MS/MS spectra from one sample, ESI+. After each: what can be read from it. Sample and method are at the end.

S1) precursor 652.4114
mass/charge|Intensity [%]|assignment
214.9459|3|
178.9769|4|
177.1127|17|C8H17O4+ from *CCOCCOCCOCCO
133.0860|77|C6H13O3+ from *CCOCCOCCO
131.0709|5|C6H11O3+
126.9212|3|
89.0598|100|C4H9O2+ from *CCOCCO
87.8791|3|
87.0642|2|
87.0444|16|C4H7O2+
70.0655|6|
54.0292|2|
Interpretation: [M+NH4]+ of C28H58O15, probably HO-PEG14-OH, OCCOCCOCCOCCOCCOCCOCCOCCOCCOCCOCCOCCOCCOCCO. Class: Organooxygen compounds. Confidence 0.85. RT 3.1 min.
Ranked candidates for C28H58O15 [M+NH4]+: HO-PEG14-OH, OCCOCCOCCOCCOCCOCCOCCOCCOCCOCCOCCOCCOCCOCCO 85%; none of these 15%

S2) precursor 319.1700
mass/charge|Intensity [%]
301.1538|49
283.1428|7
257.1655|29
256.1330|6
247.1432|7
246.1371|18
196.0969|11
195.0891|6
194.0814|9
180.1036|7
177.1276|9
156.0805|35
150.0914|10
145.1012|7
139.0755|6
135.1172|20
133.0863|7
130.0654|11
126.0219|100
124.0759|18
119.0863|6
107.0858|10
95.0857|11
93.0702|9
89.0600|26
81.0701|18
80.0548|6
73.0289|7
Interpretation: Low-mass fragments fit 156.0805 C11H10N+, 145.1012 C11H13+, 135.1172 C10H15+, 133.0863 C6H13O3+, 130.0654 C9H8N+, 124.0759 C7H10NO+, 119.0863 C9H11+, 107.0858 C8H11+, 95.0857 C7H11+, 93.0702 C7H9+, 89.0600 C4H9O2+, 81.0701 C6H9+, 73.0289 C3H5O2+. RT 3.1 min.

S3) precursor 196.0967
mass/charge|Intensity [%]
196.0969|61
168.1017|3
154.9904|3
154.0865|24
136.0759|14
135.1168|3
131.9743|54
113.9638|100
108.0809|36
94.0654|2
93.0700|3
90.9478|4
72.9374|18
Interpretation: Tentative composition C10H14NO3+. Much of the strong signal is not assigned to this ion. RT 3.1 min.

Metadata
Organism or sample type: Rattus norvegicus
Mass spectrometer: Q Exactive
Preparation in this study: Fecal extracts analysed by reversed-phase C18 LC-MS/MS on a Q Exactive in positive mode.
Run details: material: feces; setting: chronic disruption of rhythms; treatment: prebiotic diet
Dataset: ONR Primary - Rat - fecal
Tags: ONR, Stool, metabolomics, sleep, GNPS
